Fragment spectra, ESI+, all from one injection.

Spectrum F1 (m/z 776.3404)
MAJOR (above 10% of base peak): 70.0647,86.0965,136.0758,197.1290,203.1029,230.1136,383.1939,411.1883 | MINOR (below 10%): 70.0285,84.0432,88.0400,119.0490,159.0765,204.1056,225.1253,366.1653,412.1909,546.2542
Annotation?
Low-mass fragments fit 159.0765 C6H11N2O3+, 136.0758 C8H10NO+, 88.0400 C3H6NO2+, 86.0965 C5H12N+, 70.0647 C4H8N+, 70.0285 C3H4NO+. Retention time: 491 s.

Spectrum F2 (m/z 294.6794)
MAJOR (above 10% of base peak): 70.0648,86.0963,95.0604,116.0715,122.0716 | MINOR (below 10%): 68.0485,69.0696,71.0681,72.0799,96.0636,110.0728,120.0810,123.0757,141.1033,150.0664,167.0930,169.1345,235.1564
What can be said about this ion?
Low-mass fragments fit 86.0963 C5H12N+, 70.0648 C4H8N+. Retention time: 504 s.

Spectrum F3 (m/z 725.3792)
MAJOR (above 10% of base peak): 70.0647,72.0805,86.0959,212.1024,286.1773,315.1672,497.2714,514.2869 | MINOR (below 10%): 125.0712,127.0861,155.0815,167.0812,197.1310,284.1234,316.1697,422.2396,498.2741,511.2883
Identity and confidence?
Low-mass fragments fit 155.0815 C7H11N2O2+, 125.0712 C6H9N2O+, 72.0805 C4H10N+, 70.0647 C4H8N+. Retention time: 496 s.

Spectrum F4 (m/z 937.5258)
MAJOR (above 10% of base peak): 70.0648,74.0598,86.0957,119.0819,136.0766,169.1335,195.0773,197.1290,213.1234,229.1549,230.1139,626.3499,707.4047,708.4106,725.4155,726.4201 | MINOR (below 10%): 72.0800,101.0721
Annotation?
Low-mass fragments fit 136.0766 C8H10NO+, 119.0819 C4H11N2O2+, 74.0598 C3H8NO+, 70.0648 C4H8N+. Retention time: 497 s.

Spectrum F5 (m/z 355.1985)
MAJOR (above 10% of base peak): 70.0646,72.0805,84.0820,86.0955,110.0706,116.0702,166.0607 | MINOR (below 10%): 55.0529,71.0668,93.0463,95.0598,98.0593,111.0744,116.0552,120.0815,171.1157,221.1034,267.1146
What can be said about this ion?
Low-mass fragments fit 166.0607 C7H8N3O2+, 120.0815 C8H10N+, 116.0702 C5H10NO2+, 72.0805 C4H10N+, 70.0646 C4H8N+. Retention time: 502 s.

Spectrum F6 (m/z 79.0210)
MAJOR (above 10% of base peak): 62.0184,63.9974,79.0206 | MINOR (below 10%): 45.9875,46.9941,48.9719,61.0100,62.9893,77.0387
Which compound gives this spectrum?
Likely Dimethyl sulfoxide, C[S+](C)[O-] (C2H6OS, [M+H]+). Retention time: 498 s.
Annotated peaks: 79.0206: C2H7OS+ (precursor) | 62.9893: CH3OS+ (loss of CH4) | 61.0100: C2H5S+ (loss of H2O) | 46.9941: CH3S+ (loss of CH4O)
Chance of each structure for C2H6OS [M+H]+: Dimethyl sulfoxide, C[S+](C)[O-], p=78% | not listed, p=22%

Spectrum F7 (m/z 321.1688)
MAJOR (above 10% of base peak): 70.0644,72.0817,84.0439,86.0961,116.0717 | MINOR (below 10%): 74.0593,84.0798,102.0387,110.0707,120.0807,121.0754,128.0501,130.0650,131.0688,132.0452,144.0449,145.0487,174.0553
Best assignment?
Low-mass fragments fit 130.0650 C9H8N+, 128.0501 C9H6N+, 120.0807 C8H10N+, 86.0961 C5H12N+, 84.0439 C4H6NO+. Retention time: 494 s.

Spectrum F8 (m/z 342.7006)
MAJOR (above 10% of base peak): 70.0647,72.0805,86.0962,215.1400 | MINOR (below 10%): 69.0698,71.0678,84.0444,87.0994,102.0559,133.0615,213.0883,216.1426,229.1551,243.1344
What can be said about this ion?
Low-mass fragments fit 86.0962 C5H12N+, 72.0805 C4H10N+, 70.0647 C4H8N+. Retention time: 492 s.

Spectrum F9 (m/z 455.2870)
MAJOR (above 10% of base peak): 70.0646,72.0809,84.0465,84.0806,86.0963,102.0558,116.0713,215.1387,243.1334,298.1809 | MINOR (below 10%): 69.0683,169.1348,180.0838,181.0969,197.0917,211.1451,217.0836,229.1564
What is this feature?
Best ion formula, uncertain: C22H39N4O6+. This spectrum alone may not be enough to confirm it. Retention time: 493 s.
Annotated peaks: 298.1809: C19H24NO2+ | 243.1334: C11H19N2O4+ | 215.1387: C10H19N2O3+ | 211.1451: C11H19N2O2+ | 197.0917: C9H13N2O3+ | 181.0969: C9H13N2O2+ | 169.1348: C9H17N2O+ | 116.0713: C5H10NO2+ | 102.0558: C4H8NO2+ | 86.0963: C5H12N+ | 84.0806: C5H10N+ | 72.0809: C4H10N+ | 70.0646: C4H8N+

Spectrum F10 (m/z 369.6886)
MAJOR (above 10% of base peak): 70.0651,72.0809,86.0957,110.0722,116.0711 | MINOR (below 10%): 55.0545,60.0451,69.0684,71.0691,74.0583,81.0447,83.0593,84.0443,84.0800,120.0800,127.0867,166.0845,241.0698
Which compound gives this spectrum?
Low-mass fragments fit 127.0867 C6H11N2O+, 116.0711 C5H10NO2+, 84.0443 C4H6NO+, 81.0447 C4H5N2+, 72.0809 C4H10N+, 70.0651 C4H8N+, 60.0451 C2H6NO+. Retention time: 500 s.

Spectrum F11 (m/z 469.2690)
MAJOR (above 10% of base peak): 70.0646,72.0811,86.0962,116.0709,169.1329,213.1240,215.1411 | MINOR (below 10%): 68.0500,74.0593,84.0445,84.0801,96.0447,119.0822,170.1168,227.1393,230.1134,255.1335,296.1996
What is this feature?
Low-mass fragments fit 119.0822 C4H11N2O2+, 116.0709 C5H10NO2+, 96.0447 C5H6NO+, 86.0962 C5H12N+, 84.0445 C4H6NO+, 72.0811 C4H10N+, 70.0646 C4H8N+, 68.0500 C4H6N+. Retention time: 497 s.

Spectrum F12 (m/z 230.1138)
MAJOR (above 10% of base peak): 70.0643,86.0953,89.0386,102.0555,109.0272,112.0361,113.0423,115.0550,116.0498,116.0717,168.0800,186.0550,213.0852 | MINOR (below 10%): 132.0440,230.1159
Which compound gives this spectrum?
Best ion formula, uncertain: C9H16N3O4+. This scan alone may not settle the call. Retention time: 493 s.
Annotated peaks: 230.1159: C9H16N3O4+ (precursor) | 132.0440: C8H6NO+ (loss of CH10N2O3) | 116.0717: C5H10NO2+ | 116.0498: C8H6N+ | 109.0272: C4H3N3O+• | 102.0555: C4H8NO2+ | 89.0386: C7H5+ | 70.0643: C4H8N+
Chance of each structure for C9H15N3O4 [M+H]+: Pro-Gly-Gly, O=C(O)CNC(=O)CNC(=O)C1CCCN1, p=9% | prolylasparagine, NC(=O)CC(NC(=O)C1CCCN1)C(=O)O, p=5% | not listed, p=86%

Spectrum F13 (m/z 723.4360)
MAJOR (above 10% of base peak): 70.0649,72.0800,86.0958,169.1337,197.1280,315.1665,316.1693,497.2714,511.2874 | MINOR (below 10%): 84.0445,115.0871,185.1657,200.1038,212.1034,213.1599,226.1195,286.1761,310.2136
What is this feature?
Low-mass fragments fit 169.1337 C9H17N2O+, 115.0871 C5H11N2O+, 84.0445 C4H6NO+, 70.0649 C4H8N+. Retention time: 495 s.

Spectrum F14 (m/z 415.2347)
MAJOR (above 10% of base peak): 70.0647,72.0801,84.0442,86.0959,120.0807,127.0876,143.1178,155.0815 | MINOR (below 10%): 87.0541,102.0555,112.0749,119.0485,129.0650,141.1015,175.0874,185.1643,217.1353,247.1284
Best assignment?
Ion C22H31N4O4+, likely [M+H]+ of C22H30N4O4; structure open. This scan alone may not settle the call. Retention time: 495 s.
Annotated peaks: 185.1643: C10H21N2O+ | 175.0874: C10H11N2O+ | 155.0815: C7H11N2O2+ | 143.1178: C7H15N2O+ | 141.1015: C7H13N2O+ | 127.0876: C6H11N2O+ | 120.0807: C8H10N+ | 119.0485: C8H7O+ | 102.0555: C4H8NO2+ | 86.0959: C5H12N+ | 84.0442: C4H6NO+ | 72.0801: C4H10N+ | 70.0647: C4H8N+

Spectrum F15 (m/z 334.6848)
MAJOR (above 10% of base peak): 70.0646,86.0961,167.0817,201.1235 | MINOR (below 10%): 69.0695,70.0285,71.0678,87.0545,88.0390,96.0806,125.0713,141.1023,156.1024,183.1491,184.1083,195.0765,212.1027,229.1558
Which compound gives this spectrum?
Low-mass fragments fit 125.0713 C6H9N2O+, 88.0390 C3H6NO2+, 86.0961 C5H12N+, 69.0695 C5H9+. Retention time: 506 s.

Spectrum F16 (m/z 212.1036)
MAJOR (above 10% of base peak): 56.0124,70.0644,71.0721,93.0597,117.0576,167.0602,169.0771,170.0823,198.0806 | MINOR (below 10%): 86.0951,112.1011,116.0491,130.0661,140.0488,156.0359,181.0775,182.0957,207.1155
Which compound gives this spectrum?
Best ion formula, uncertain: C9H14N3O3+. This scan alone may not settle the call. Retention time: 502 s.
Annotated peaks: 117.0576: C8H7N+• | 116.0491: C8H6N+ (loss of CH8N2O3) | 70.0644: C4H8N+ | 56.0124: C2H2NO+

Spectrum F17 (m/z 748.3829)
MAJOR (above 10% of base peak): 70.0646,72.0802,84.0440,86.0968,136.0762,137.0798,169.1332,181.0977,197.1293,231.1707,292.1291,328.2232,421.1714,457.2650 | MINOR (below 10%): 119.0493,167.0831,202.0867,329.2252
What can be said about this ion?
Low-mass fragments fit 136.0762 C8H10NO+, 86.0968 C5H12N+, 84.0440 C4H6NO+, 70.0646 C4H8N+. Retention time: 503 s.

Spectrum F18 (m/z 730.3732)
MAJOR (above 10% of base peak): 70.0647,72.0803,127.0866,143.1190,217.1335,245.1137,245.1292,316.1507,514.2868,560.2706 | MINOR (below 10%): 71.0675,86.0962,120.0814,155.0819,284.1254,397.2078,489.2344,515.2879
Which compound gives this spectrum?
Low-mass fragments fit 155.0819 C7H11N2O2+, 127.0866 C6H11N2O+, 120.0814 C8H10N+, 86.0962 C5H12N+, 72.0803 C4H10N+, 70.0647 C4H8N+. Tentative formulas, best first: C32H57N3NaO14+ 0.11. Retention time: 504 s.

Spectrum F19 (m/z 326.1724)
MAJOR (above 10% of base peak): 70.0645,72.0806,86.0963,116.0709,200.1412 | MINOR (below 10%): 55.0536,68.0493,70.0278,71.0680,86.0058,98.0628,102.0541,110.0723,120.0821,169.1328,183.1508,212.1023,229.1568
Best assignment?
Low-mass fragments fit 116.0709 C5H10NO2+, 86.0963 C5H12N+, 72.0806 C4H10N+, 68.0493 C4H6N+. Retention time: 506 s.

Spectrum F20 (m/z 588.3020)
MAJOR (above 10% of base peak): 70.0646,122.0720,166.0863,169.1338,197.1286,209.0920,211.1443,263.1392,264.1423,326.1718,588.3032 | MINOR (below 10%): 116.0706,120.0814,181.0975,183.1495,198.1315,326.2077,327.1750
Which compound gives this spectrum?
Tentatively CC(C)C(NC(=O)C1CCCN1)C(=O)NC(CCC(=O)O)C(=O)N1CCCC1C(=O)NC(Cc1ccccc1)C(=O)O or a related isomer (C29H41N5O8, [M+H]+). Retention time: 504 s.
Annotated peaks: 588.3032: C29H42N5O8+ (precursor) | 326.2077: C16H28N3O4+ | 326.1718: C15H24N3O5+ | 263.1392: C14H19N2O3+ | 211.1443: C11H19N2O2+ | 209.0920: C10H13N2O3+ | 197.1286: C10H17N2O2+ | 183.1495: C10H19N2O+ | 181.0975: C9H13N2O2+ | 169.1338: C9H17N2O+ | 166.0863: C9H12NO2+ | 122.0720: C6H8N3+ | 120.0814: C8H10N+ | 116.0706: C5H10NO2+ | 70.0646: C4H8N+
Chance of each structure for C29H41N5O8 [M+H]+: CC(C)C(NC(=O)C1CCCN1)C(=O)NC(CCC(=O)O)C(=O)N1CCCC1C(=O)NC(Cc1ccccc1)C(=O)O, p=50% | not listed, p=50%

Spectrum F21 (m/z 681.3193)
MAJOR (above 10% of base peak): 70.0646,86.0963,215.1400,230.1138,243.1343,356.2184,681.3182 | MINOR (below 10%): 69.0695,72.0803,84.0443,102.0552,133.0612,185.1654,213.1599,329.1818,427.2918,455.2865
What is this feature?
Tentatively CC(NC(=O)C(N)C(C)C)C(=O)N1CCCC1C(=O)NC(Cc1ccccc1)C(=O)N1CCCC1C(=O)NC(CCC(=O)O)C(=O)O or a related isomer (C32H46N6O9, [M+Na]+). This ion alone may not settle the call. Retention time: 496 s.
Annotated peaks: 681.3182: C32H46N6NaO9+ (precursor) | 356.2184: C17H30N3O5+ | 230.1138: C9H16N3O4+ | 102.0552: C4H8NO2+ | 86.0963: C5H12N+ | 84.0443: C4H6NO+ | 72.0803: C4H10N+ | 70.0646: C4H8N+

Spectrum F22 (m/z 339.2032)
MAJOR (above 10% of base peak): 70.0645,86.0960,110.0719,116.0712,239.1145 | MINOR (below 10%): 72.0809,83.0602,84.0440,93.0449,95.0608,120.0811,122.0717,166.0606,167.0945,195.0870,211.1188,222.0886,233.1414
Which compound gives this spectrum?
Low-mass fragments fit 122.0717 C6H8N3+, 120.0811 C8H10N+, 116.0712 C5H10NO2+, 95.0608 C5H7N2+, 93.0449 C5H5N2+, 86.0960 C5H12N+, 83.0602 C4H7N2+. Retention time: 499 s.

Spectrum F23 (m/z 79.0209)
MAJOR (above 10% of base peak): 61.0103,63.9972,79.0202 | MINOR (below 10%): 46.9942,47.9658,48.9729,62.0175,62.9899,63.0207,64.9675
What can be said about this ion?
Likely Dimethyl sulfoxide, C[S+](C)[O-] (C2H6OS, [M+H]+). Retention time: 498 s.
Annotated peaks: 62.9899: CH3OS+ (loss of CH4) | 61.0103: C2H5S+ (loss of H2O) | 46.9942: CH3S+ (loss of CH4O)
Chance of each structure for C2H6OS [M+H]+: Dimethyl sulfoxide, C[S+](C)[O-], p=78% | not listed, p=22%

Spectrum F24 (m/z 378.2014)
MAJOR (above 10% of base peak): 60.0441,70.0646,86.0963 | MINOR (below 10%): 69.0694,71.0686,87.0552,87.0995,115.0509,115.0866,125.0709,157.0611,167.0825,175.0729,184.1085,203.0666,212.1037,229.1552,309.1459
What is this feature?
Low-mass fragments fit 86.0963 C5H12N+, 70.0646 C4H8N+, 60.0441 C2H6NO+. Retention time: 499 s.

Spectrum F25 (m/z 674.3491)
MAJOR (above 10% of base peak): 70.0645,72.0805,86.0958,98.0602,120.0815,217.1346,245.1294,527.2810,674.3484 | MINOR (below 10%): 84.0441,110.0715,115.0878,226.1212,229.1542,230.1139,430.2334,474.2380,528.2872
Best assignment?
Tentatively CC(C)C(NC(=O)C(CO)NC(=O)C(CCC(N)=O)NC(=O)C1CCCN1C(=O)C1CCCN1C(=O)C(N)Cc1ccccc1)C(=O)O or a related isomer (C32H47N7O9, [M+H]+). This scan alone may not settle the call. Retention time: 497 s.
Annotated peaks: 674.3484: C32H48N7O9+ (precursor) | 430.2334: C23H32N3O5+ | 245.1294: C14H17N2O2+ | 230.1139: C9H16N3O4+ | 229.1542: C11H21N2O3+ | 217.1346: C13H17N2O+ | 120.0815: C8H10N+ | 110.0715: C5H8N3+ | 98.0602: C5H8NO+ | 86.0958: C5H12N+ | 84.0441: C4H6NO+ | 72.0805: C4H10N+ | 70.0645: C4H8N+
Chance of each structure for C32H47N7O9 [M+H]+: CC(C)C(NC(=O)C(CO)NC(=O)C(CCC(N)=O)NC(=O)C1CCCN1C(=O)C1CCCN1C(=O)C(N)Cc1ccccc1)C(=O)O, p=64% | not listed, p=36%

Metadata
Source: Pseudomonas aeruginosa
MS platform: timsTOF Pro
Material: bacterial cell pellet
Strain: isolate MHH16563
Medium: LB medium
Time: grown to OD600 about 2
Extract: methanol
Method: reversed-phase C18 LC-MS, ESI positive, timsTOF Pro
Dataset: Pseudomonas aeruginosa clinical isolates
